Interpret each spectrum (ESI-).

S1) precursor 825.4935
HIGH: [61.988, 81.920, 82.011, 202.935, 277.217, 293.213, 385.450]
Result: Tentative composition C44H74O12P-. Some main peaks are unassigned, so the spectrum may be mixed. Energy setting: 27.5.

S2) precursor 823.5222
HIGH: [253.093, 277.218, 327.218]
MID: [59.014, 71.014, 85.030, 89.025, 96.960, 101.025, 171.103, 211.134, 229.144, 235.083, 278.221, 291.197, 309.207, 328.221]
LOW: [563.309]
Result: Fragments with one fitting formula: 171.103 C9H15O3-, 101.025 C4H5O3-, 89.025 C3H5O3-, 85.030 C4H5O2-, 71.014 C3H3O2-, 59.014 C2H3O2-. Energy setting: 27.5.

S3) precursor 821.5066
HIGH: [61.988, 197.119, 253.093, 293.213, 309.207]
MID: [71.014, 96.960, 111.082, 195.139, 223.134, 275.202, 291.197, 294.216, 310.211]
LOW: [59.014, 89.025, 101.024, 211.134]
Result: Fragments with one fitting formula: 111.082 C7H11O-, 71.014 C3H3O2-. Energy setting: 27.5.

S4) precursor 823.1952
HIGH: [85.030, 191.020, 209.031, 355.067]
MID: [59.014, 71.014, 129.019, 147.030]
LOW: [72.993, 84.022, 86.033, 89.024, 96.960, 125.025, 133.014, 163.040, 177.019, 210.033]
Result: Fragments with one fitting formula: 147.030 C5H7O5-, 129.019 C5H5O4-, 85.030 C4H5O2-, 71.014 C3H3O2-, 59.014 C2H3O2-. Energy setting: 27.5.

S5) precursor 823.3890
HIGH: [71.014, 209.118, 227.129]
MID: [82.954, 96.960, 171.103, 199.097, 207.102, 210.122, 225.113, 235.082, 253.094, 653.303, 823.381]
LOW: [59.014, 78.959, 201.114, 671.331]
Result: Fragments with one fitting formula: 171.103 C9H15O3-, 71.014 C3H3O2-. Energy setting: 27.5.

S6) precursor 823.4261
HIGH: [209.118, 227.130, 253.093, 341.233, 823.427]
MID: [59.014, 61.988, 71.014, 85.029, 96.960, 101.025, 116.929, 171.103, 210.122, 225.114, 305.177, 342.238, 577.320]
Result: Fragments with one fitting formula: 171.103 C9H15O3-, 101.025 C4H5O3-, 85.029 C4H5O2-, 71.014 C3H3O2-, 59.014 C2H3O2-. Energy setting: 27.5.

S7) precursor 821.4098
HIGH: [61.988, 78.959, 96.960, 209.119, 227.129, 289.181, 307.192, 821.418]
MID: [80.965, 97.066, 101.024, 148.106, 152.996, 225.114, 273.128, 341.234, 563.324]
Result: Fragments with one fitting formula: 101.024 C4H5O3-, 97.066 C6H9O-. Energy setting: 27.5.

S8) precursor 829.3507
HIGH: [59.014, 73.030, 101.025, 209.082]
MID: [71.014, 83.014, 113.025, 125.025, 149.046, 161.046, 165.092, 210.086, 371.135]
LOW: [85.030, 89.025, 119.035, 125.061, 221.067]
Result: Tentative composition C39H57O19-. Energy setting: 27.5.
Fragment ions: 59.014: C2H3O2-; 71.014: C3H3O2-; 73.030: C3H5O2-; 83.014: C4H3O2-; 85.030: C4H5O2-; 89.025: C3H5O3-; 101.025: C4H5O3-; 113.025: C5H5O3-; 125.025: C6H5O3-; 125.061: C7H9O2-; 149.046: C5H9O5-; 161.046: C6H9O5-; 165.092: C10H13O2-; 209.082: C11H13O4-; 371.135: C17H23O9-

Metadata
Source given for the study: Rhynchosia volubilis
Acquired on: Q Exactive
Study: Reference metabolome of Rhynchosia volubilis, several tissues, redundant spectra removed
